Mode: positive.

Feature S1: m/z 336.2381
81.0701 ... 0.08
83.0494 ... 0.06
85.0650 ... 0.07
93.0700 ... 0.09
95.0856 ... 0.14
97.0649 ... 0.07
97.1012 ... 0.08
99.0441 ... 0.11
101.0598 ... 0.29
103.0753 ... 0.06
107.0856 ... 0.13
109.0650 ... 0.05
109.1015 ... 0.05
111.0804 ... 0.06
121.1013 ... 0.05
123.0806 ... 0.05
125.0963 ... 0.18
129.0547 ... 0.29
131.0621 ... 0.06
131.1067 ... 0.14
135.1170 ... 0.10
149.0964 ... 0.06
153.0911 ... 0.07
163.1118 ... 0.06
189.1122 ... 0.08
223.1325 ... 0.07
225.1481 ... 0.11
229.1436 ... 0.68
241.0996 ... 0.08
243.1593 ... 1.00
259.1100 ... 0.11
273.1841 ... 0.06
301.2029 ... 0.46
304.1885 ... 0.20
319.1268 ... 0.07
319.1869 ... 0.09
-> Likely formula C16H30O6 ([M+NH4]+, ion C16H34NO6+). (p = 0.87). It comes off at 8.8 min.
Peak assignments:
  81.0701: C6H9+
  83.0494: C5H7O+
  85.0650: C5H9O+
  93.0700: C7H9+
  95.0856: C7H11+
  97.0649: C6H9O+
  97.1012: C7H13+
  99.0441: C5H7O2+
  101.0598: C5H9O2+
  103.0753: C5H11O2+
  107.0856: C8H11+
  109.0650: C7H9O+
  109.1015: C8H13+
  111.0804: C7H11O+
  123.0806: C8H11O+
  125.0963: C8H13O+
  129.0547: C6H9O3+
  131.1067: C7H15O2+
  135.1170: C10H15+
  149.0964: C10H13O+
  153.0911: C9H13O2+
  163.1118: C11H15O+
  189.1122: C9H17O4+
  223.1325: C13H19O3+
  225.1481: C13H21O3+
  243.1593: C13H23O4+ (C3H11NO2 lost)

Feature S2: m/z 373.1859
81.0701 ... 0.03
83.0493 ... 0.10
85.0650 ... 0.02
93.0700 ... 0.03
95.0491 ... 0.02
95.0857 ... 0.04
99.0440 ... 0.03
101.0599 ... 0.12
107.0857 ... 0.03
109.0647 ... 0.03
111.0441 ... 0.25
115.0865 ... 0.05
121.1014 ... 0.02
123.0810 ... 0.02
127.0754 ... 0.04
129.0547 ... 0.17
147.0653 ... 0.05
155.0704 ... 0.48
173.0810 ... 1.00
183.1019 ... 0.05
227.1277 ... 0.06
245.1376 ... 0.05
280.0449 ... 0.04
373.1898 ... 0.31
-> Likely formula C18H28O8 ([M+H]+, ion C18H29O8+). (p = 0.85). It comes off at 8.9 min.
Peak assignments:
  83.0493: C5H7O+
  101.0599: C5H9O2+
  111.0441: C6H7O2+
  127.0754: C7H11O2+
  129.0547: C6H9O3+
  147.0653: C6H11O4+
  155.0704: C8H11O3+
  173.0810: C8H13O4+
  183.1019: C10H15O3+
  227.1277: C12H19O4+
  245.1376: C12H21O5+
  373.1898: precursor
Possible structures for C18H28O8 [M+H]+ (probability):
  O=C1CCCCC(=O)OCCOC(=O)CCCCC(=O)OCCCCO1 (in silico) 0.12
  O=C1CCCCC(=O)OCCCCOC(=O)CCC(=O)OCCCCO1 (in silico) 0.03
  other 0.85

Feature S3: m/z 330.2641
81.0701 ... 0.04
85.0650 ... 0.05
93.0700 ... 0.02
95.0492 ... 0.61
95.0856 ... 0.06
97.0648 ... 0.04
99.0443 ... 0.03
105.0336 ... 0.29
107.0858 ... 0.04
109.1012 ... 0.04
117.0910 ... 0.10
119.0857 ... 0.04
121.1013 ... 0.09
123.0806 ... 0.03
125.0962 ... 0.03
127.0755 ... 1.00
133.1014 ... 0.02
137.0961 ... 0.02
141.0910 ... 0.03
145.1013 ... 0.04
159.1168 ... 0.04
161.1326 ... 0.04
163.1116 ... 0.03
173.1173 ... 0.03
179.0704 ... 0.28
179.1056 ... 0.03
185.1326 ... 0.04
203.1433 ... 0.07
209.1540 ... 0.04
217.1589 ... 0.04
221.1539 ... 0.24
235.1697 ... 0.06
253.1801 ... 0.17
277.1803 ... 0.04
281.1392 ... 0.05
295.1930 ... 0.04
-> Likely formula C18H32O4 ([M+NH4]+, ion C18H36NO4+). (p = 0.87). It comes off at 9.0 min.
Peak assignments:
  85.0650: C5H9O+
  95.0492: C6H7O+
  95.0856: C7H11+
  105.0336: C7H5O+
  117.0910: C6H13O2+
  119.0857: C9H11+
  127.0755: C7H11O2+
  161.1326: C12H17+
  235.1697: C15H23O2+ (C3H13NO2 lost)
  253.1801: C15H25O3+ (C3H11NO lost)

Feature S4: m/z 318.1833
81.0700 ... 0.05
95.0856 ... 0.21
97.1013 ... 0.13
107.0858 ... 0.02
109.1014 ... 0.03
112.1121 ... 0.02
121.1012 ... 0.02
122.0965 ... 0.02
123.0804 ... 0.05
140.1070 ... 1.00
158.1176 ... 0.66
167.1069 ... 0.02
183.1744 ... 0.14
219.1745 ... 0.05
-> By mass alone: 158.1176 C8H16NO2+, 140.1070 C8H14NO+, 97.1013 C7H13+, 95.0856 C7H11+. It comes off at 9.1 min.

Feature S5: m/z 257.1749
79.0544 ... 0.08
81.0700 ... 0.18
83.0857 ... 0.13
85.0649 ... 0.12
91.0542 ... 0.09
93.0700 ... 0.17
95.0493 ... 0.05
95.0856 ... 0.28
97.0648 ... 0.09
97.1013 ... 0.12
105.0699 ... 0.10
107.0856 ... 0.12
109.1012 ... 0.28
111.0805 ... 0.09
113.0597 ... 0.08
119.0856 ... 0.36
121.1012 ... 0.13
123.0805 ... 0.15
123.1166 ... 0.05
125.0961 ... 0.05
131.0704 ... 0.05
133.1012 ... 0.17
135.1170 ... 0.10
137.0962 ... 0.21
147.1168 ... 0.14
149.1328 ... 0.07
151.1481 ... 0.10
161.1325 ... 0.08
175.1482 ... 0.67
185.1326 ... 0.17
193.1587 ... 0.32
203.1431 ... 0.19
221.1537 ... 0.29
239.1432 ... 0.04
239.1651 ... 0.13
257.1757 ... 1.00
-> Tentatively the lipid FA 14:2;O2 (C14H24O4, [M+H]+). (p = 0.66). It comes off at 8.7 min.
Peak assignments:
  79.0544: C6H7+
  81.0700: C6H9+
  83.0857: C6H11+
  85.0649: C5H9O+
  91.0542: C7H7+
  93.0700: C7H9+
  95.0493: C6H7O+
  95.0856: C7H11+
  97.0648: C6H9O+
  97.1013: C7H13+
  105.0699: C8H9+
  107.0856: C8H11+
  109.1012: C8H13+
  111.0805: C7H11O+
  113.0597: C6H9O2+
  119.0856: C9H11+
  123.0805: C8H11O+
  123.1166: C9H15+
  125.0961: C8H13O+
  131.0704: C6H11O3+
  133.1012: C10H13+
  135.1170: C10H15+
  137.0962: C9H13O+
  147.1168: C11H15+
  149.1328: C11H17+
  151.1481: C11H19+
  161.1325: C12H17+ (C2H8O4 lost)
  175.1482: C13H19+ (CH6O4 lost)
  185.1326: C14H17+ (H8O4 lost)
  193.1587: C13H21O+ (CH2O2 + H2O lost)
  203.1431: C14H19O+ (3 H2O lost)
  221.1537: C14H21O2+ (2 H2O lost)
  239.1651: C14H23O3+ (H2O lost)
  257.1757: precursor

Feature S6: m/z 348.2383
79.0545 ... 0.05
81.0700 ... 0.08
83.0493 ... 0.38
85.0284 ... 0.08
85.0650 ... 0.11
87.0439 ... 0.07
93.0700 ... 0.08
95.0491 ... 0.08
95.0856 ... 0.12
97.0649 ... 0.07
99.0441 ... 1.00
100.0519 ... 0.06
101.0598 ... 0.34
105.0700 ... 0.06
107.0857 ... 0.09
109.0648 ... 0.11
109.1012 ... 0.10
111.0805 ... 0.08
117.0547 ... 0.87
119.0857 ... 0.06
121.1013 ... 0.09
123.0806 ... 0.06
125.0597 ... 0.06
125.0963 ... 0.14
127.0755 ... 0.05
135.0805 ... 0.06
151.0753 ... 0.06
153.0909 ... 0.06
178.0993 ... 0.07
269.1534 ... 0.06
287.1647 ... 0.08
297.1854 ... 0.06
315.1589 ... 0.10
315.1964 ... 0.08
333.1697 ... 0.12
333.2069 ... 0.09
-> Ion formula probably C17H34NO6+. (p = 0.66). It comes off at 8.5 min.
Peak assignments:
  79.0545: C6H7+
  81.0700: C6H9+
  83.0493: C5H7O+
  85.0284: C4H5O2+
  85.0650: C5H9O+
  87.0439: C4H7O2+
  93.0700: C7H9+
  95.0491: C6H7O+
  95.0856: C7H11+
  97.0649: C6H9O+
  99.0441: C5H7O2+
  101.0598: C5H9O2+
  105.0700: C8H9+
  107.0857: C8H11+
  109.0648: C7H9O+
  109.1012: C8H13+
  111.0805: C7H11O+
  117.0547: C5H9O3+
  119.0857: C9H11+
  123.0806: C8H11O+
  125.0597: C7H9O2+
  125.0963: C8H13O+
  127.0755: C7H11O2+
  135.0805: C9H11O+
  151.0753: C9H11O2+
  153.0909: C9H13O2+

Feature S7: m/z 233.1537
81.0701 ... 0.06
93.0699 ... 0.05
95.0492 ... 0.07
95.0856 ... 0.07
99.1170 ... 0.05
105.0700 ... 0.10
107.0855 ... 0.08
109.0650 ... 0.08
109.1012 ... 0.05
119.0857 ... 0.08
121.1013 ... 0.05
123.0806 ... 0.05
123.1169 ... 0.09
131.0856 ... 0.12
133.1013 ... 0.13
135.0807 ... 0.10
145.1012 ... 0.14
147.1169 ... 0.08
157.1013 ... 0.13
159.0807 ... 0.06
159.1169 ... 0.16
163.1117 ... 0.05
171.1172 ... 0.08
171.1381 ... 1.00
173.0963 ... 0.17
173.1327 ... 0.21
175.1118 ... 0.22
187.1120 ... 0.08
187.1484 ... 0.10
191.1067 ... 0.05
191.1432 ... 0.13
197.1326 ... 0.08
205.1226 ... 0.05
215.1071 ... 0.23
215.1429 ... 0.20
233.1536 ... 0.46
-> Composition C15H21O2+; not identified further. (p = 1.00). It comes off at 8.8 min.
Peak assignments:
  81.0701: C6H9+
  93.0699: C7H9+
  95.0492: C6H7O+
  95.0856: C7H11+
  99.1170: C7H15+
  105.0700: C8H9+
  107.0855: C8H11+
  109.0650: C7H9O+
  109.1012: C8H13+
  119.0857: C9H11+
  123.0806: C8H11O+
  123.1169: C9H15+
  131.0856: C10H11+
  133.1013: C10H13+
  135.0807: C9H11O+ (C6H10O lost)
  145.1012: C11H13+ (C4H8O2 lost)
  147.1169: C11H15+ (C4H6O2 lost)
  157.1013: C12H13+ (C3H8O2 lost)
  159.0807: C11H11O+ (C4H10O lost)
  159.1169: C12H15+ (C3H6O2 lost)
  163.1117: C11H15O+ (C4H6O lost)
  171.1172: C13H15+ (C2H6O2 lost)
  173.0963: C12H13O+ (C3H8O lost)
  173.1327: C13H17+ (C2H4O2 lost)
  175.1118: C12H15O+ (C3H6O lost)
  187.1120: C13H15O+ (C2H6O lost)
  187.1484: C14H19+ (CH2O2 lost)
  191.1067: C12H15O2+ (C3H6 lost)
  191.1432: C13H19O+ (C2H2O lost)
  197.1326: C15H17+ (2 H2O lost)
  205.1226: C13H17O2+ (C2H4 lost)
  215.1429: C15H19O+ (H2O lost)
  233.1536: precursor

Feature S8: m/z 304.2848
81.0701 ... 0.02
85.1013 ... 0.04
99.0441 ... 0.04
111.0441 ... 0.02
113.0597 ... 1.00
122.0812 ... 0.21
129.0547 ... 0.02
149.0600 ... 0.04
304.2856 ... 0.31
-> Ion formula probably C17H38NO3+. (p = 0.55). It comes off at 8.7 min.
Peak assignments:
  85.1013: C6H13+
  113.0597: C6H9O2+
  122.0812: C4H12NO3+
  304.2856: precursor
Possible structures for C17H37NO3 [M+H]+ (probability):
  N,N-bis(2-hydroxyethyl)tridecan-1-amine oxide, CCCCCCCCCCCCC[N+]([O-])(CCO)CCO 0.44
  other 0.56

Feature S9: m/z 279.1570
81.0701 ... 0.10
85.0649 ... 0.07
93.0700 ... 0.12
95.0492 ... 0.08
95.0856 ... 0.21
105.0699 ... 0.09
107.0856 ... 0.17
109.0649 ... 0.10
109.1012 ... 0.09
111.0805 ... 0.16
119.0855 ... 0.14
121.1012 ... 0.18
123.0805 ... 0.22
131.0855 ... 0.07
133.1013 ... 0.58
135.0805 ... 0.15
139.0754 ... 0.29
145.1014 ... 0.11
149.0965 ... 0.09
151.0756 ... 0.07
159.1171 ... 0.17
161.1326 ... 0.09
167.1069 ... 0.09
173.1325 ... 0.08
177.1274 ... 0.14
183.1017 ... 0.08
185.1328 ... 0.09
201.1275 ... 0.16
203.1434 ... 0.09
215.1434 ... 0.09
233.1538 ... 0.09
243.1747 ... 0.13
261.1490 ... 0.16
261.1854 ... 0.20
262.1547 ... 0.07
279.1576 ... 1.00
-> Ion formula probably C14H24NaO4+. This scan alone may not settle the call. (p = 0.72). It comes off at 8.7 min.
Peak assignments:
  81.0701: C6H9+
  85.0649: C5H9O+
  93.0700: C7H9+
  95.0492: C6H7O+
  95.0856: C7H11+
  105.0699: C8H9+
  107.0856: C8H11+
  109.0649: C7H9O+
  109.1012: C8H13+
  111.0805: C7H11O+
  119.0855: C9H11+
  123.0805: C8H11O+
  131.0855: C10H11+
  133.1013: C10H13+
  135.0805: C9H11O+
  139.0754: C8H11O2+
  145.1014: C11H13+
  149.0965: C10H13O+
  151.0756: C9H11O2+
  159.1171: C12H15+
  161.1326: C12H17+
  167.1069: C10H15O2+
  173.1325: C13H17+
  177.1274: C12H17O+
  183.1017: C10H15O3+ (C4H9NaO lost)
  185.1328: C14H17+ (H7NaO4 lost)
  201.1275: C14H17O+ (H7NaO3 lost)
  203.1434: C14H19O+ (H5NaO3 lost)
  279.1576: precursor

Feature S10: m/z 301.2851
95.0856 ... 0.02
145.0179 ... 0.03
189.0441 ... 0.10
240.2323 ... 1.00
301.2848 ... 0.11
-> [M+H]+ of C17H36N2O2; a weak lead is lauramidopropyl dimethylamine oxide, CCCCCCCCCCCC(=O)NCCC[N+](C)(C)[O-] or something close to it. (p = 0.62). It comes off at 8.5 min.
Peak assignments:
  240.2323: C15H30NO+ (C2H7NO lost)
  301.2848: precursor
Possible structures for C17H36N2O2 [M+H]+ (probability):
  lauramidopropyl dimethylamine oxide, CCCCCCCCCCCC(=O)NCCC[N+](C)(C)[O-] 0.62
  other 0.38

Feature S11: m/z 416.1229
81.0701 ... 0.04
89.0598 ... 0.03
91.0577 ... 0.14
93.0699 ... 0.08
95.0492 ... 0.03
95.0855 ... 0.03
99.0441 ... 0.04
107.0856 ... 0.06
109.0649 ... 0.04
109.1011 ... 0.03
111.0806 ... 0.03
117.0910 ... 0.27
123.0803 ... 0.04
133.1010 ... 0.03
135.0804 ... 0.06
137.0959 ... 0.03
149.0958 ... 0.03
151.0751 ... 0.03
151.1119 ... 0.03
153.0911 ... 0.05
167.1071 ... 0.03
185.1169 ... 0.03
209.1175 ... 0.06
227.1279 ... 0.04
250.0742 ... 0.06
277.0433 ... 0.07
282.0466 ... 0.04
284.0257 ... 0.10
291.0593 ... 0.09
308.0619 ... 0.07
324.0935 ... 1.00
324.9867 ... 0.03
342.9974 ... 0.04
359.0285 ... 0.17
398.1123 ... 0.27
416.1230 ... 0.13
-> Precursor loses H2O to 398.1123. By mass alone: 153.0911 C9H13O2+, 135.0804 C9H11O+, 117.0910 C6H13O2+, 107.0856 C8H11+, 93.0699 C7H9+. It comes off at 9.1 min.

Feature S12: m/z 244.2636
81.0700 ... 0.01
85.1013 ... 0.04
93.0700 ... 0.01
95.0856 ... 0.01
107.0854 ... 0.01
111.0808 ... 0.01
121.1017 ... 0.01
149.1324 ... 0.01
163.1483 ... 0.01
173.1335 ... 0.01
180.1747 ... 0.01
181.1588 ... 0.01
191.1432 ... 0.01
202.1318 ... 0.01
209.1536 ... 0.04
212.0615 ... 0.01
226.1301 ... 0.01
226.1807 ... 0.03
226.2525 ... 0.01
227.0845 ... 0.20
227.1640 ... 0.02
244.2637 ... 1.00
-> By mass alone: 85.1013 C6H13+. It comes off at 9.0 min.

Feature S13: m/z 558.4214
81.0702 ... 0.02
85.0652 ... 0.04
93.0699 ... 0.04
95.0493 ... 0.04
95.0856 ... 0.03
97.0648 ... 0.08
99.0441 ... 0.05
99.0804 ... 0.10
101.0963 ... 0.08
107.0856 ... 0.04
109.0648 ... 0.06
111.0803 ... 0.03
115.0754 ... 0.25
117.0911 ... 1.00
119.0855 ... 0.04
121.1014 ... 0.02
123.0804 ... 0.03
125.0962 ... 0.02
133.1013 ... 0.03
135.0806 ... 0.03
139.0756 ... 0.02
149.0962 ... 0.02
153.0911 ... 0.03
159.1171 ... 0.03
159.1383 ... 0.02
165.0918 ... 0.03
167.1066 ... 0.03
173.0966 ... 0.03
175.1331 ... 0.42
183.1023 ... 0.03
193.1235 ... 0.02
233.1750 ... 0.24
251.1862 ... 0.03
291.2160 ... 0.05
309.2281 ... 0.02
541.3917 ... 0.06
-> [M+NH4]+ of C27H56O10, probably PPG (9), CC(O)COC(C)COC(C)COC(C)COC(C)COC(C)COC(C)COC(C)COC(C)CO. (p = 0.81). It comes off at 8.8 min.
Peak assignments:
  85.0652: C5H9O+
  97.0648: C6H9O+
  99.0441: C5H7O2+
  99.0804: C6H11O+
  101.0963: C6H13O+
  107.0856: C8H11+
  109.0648: C7H9O+
  115.0754: C6H11O2+
  117.0911: C6H13O2+
  175.1331: C9H19O3+
  233.1750: C12H25O4+
  291.2160: C15H31O5+
Possible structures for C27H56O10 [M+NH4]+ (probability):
  PPG (9), CC(O)COC(C)COC(C)COC(C)COC(C)COC(C)COC(C)COC(C)COC(C)CO 0.81
  other 0.19

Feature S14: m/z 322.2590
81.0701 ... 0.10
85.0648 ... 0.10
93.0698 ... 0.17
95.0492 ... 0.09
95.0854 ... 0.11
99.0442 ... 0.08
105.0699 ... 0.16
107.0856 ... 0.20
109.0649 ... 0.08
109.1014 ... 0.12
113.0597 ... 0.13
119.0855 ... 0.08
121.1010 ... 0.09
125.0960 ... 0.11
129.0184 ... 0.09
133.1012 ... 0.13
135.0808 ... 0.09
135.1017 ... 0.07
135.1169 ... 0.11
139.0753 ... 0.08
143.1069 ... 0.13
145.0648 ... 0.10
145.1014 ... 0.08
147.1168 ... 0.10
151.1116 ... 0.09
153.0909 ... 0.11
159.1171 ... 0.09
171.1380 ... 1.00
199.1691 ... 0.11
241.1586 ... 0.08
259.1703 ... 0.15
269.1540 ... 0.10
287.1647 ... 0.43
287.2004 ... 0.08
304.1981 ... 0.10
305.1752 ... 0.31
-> Likely formula C16H32O5 ([M+NH4]+, ion C16H36NO5+). This scan alone may not settle the call. (p = 0.93). It comes off at 8.8 min.
Peak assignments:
  81.0701: C6H9+
  85.0648: C5H9O+
  93.0698: C7H9+
  95.0492: C6H7O+
  95.0854: C7H11+
  99.0442: C5H7O2+
  105.0699: C8H9+
  107.0856: C8H11+
  109.0649: C7H9O+
  109.1014: C8H13+
  113.0597: C6H9O2+
  119.0855: C9H11+
  125.0960: C8H13O+
  133.1012: C10H13+
  135.0808: C9H11O+
  135.1017: C6H15O3+
  135.1169: C10H15+
  139.0753: C8H11O2+
  143.1069: C8H15O2+
  145.1014: C11H13+
  147.1168: C11H15+
  151.1116: C10H15O+
  153.0909: C9H13O2+
  159.1171: C12H15+
  171.1380: C10H19O2+

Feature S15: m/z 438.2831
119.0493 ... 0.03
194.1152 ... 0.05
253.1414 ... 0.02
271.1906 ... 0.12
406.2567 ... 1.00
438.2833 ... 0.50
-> Ion formula probably C22H41NNaO6+. (p = 0.53). It comes off at 9.0 min.
Peak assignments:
  194.1152: C9H17NNaO2+
  271.1906: C15H27O4+
  406.2567: C21H37NNaO5+ (CH4O lost)
  438.2833: precursor

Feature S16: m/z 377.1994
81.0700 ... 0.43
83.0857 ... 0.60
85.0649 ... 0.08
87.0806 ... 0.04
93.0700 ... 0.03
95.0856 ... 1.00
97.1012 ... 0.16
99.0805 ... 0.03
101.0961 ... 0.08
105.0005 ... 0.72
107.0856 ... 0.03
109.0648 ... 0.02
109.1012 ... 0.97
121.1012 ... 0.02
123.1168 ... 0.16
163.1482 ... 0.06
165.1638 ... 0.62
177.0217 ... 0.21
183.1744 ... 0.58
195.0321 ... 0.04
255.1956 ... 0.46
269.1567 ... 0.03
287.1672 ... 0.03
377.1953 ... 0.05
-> Tentative formulas, best first: C18H33O6S+ (score 0.42, explains 100%). By mass alone: 165.1638 C12H21+, 163.1482 C12H19+, 123.1168 C9H15+, 109.1012 C8H13+, 101.0961 C6H13O+, 97.1012 C7H13+, 95.0856 C7H11+, 85.0649 C5H9O+, 83.0857 C6H11+, 81.0700 C6H9+. It comes off at 8.5 min.

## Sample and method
Source given for the study: environmental samples
MS platform: Q Exactive
Study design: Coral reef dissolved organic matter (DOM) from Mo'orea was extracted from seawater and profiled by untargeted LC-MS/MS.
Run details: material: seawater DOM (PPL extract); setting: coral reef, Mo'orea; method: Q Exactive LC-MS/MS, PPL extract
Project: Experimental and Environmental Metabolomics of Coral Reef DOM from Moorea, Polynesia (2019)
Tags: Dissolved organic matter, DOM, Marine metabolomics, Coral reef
